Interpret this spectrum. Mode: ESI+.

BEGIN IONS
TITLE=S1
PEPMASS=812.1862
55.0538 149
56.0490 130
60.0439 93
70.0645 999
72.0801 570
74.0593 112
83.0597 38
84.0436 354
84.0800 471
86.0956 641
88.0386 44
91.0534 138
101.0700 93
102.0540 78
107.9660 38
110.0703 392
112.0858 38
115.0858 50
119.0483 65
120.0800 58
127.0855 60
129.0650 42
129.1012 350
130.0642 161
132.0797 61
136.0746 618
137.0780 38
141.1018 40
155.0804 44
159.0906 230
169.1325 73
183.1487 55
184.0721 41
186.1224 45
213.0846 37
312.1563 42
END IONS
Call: Fragments with one fitting formula: 169.1325 C9H17N2O+, 159.0906 C10H11N2+, 136.0746 C8H10NO+, 132.0797 C9H10N+, 130.0642 C9H8N+, 129.1012 C6H13N2O+, 127.0855 C6H11N2O+, 120.0800 C8H10N+, 110.0703 C5H8N3+, 102.0540 C4H8NO2+, 101.0700 C4H9N2O+, 91.0534 C7H7+, 86.0956 C5H12N+, 84.0800 C5H10N+, 84.0436 C4H6NO+, 74.0593 C3H8NO+, 72.0801 C4H10N+, 70.0645 C4H8N+, 60.0439 C2H6NO+, 56.0490 C3H6N+, 55.0538 C4H7+. Often a marker: 159.0906 (tryptophan immonium), 136.0746 (tyrosine immonium), 130.0642 (indole methylene); isomers are possible. tR 12.1 min.

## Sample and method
Mass spectrometer: Orbitrap Fusion Lumos
Study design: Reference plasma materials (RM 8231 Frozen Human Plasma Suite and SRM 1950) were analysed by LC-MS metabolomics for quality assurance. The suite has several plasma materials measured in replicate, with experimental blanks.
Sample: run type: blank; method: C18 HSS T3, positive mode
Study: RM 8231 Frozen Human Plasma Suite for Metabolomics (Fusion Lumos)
